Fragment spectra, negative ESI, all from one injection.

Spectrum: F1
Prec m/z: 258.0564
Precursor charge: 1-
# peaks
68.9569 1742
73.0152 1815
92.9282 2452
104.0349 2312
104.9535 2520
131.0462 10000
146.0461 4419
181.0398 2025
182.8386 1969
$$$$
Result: Candidate ion formulas, none certain: C9H12N3O4S- 0.38.

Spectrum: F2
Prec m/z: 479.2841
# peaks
96.9601 10000 HO4S-
479.2846 2449 C27H43O5S- precursor
$$$$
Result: Best ion formula, uncertain: C27H43O5S-. Estimated probability 0.53.
Possible structures for C27H44O5S [M-H]- (probability): CC(C)CCCC(C)C1CCC2C3C(=O)C=C4CC(OS(=O)(=O)O)CCC4(C)C3CCC12C 33%; C=C1CCC(OS(=O)(=O)O)CC1=CC=C1CCCC2(C)C1CCC2C(C)CCCC(C)(C)O 5%; other 62%

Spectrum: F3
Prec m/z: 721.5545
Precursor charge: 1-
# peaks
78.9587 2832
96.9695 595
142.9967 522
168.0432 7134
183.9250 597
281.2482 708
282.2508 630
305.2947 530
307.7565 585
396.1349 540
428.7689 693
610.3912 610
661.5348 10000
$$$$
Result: The ion is C38H78N2O8P-.

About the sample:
Organism or sample type: Homo sapiens
Instrument: Thermo Q Exactive Orbitrap
Strain: LNCaP AI
Method: negative polarity, reversed-phase C18
Material: LNCaP AI cells
Extract: butanol-methanol (1:1)
Run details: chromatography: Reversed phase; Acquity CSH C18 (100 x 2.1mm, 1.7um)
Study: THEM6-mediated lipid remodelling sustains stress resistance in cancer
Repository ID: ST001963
